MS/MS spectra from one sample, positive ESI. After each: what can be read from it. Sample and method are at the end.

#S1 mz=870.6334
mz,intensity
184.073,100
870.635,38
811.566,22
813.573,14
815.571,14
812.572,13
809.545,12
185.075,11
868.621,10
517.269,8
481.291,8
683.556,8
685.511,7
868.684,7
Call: Ion formula probably C52H89NO7P+. Class: Glycerophospholipids. Elutes at 536 s.
Fragment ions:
  870.635 = C52H89NO7P+ precursor
  813.573 = C49H82O7P+ (C3H7N lost)
  812.572 = C49H81O7P+•
  685.511 = C39H74O7P+
  517.269 = C29H42O6P+

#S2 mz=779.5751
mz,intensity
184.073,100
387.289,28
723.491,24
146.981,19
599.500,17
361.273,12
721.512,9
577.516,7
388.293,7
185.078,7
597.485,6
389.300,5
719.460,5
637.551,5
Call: Ion formula probably C45H81NO7P+. Elutes at 542 s.

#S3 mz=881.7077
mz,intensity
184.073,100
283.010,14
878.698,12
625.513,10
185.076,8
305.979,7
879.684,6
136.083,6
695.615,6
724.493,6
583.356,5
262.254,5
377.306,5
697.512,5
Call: Ion formula probably C51H98N2O7P+. Elutes at 580 s.
Fragment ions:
  697.512 = C40H74O7P+

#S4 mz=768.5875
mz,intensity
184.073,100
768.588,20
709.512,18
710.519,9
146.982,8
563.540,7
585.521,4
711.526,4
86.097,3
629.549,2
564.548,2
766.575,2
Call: Probably PC O-36:4, C44H82NO7P, as [M+H]+. A better scan would help confirm this. Elutes at 492 s.
Fragment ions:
  768.588 = C44H83NO7P+ precursor
  709.512 = C41H74O7P+ (C3H9N lost)
  585.521 = C39H69O3+

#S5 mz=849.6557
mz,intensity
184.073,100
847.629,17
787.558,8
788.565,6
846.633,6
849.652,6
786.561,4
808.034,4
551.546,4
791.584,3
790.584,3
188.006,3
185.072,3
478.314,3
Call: Tentatively the lipid PC O-42:6 (C50H90NO7P, [M+H]+). What was isolated is the M+1 isotope of that ion. Elutes at 626 s.

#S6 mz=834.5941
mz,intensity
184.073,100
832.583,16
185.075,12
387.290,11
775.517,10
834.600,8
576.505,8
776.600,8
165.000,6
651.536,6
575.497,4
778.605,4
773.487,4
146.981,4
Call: Probably PC 40:6, C48H84NO8P, as [M+H]+. A better scan would help confirm this. Elutes at 522 s.
Fragment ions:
  834.600 = C48H85NO8P+ precursor
  778.605 = C46H85NO6P+ (C2O2 lost)
  387.290 = C28H37N+•

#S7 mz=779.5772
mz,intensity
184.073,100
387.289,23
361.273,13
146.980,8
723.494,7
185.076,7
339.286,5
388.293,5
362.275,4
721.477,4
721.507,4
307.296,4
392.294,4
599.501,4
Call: Ion C45H81NO7P+, likely [M+H]+ of C45H80NO7P; structure open. Class: Glycerophospholipids. What was isolated is the M+1 isotope of that ion. Elutes at 511 s.

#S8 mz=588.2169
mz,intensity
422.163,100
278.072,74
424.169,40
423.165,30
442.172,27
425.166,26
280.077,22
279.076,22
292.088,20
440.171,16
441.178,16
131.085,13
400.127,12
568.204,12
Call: Small ions: 131.085 C10H11+. Ranked ion formulas (unconfirmed): C28H34N3O11+ (93% of fragment height). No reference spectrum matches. Elutes at 463 s.

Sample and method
Organism: Homo sapiens
Instrument: maXis
This injection: extract: ethyl acetate and methanol; clinical group: cystic fibrosis; material: sputum; method: Bruker maXis Impact II, C18 reversed-phase LC-MS/MS
Data set: Longitudinal CF Sputum Samples
